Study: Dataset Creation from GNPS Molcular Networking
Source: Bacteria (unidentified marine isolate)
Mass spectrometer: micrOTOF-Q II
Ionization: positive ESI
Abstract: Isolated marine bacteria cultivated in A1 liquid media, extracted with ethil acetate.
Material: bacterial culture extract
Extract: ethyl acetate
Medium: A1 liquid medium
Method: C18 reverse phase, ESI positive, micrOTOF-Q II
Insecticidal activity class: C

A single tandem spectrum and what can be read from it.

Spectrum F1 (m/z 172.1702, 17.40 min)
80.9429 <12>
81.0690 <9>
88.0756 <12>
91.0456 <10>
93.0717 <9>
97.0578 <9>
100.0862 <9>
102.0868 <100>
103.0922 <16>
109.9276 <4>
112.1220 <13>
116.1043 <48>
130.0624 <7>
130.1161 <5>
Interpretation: Likely formula C10H21NO ([M+H]+, ion C10H22NO+). Much of the strong signal is not assigned to this ion.
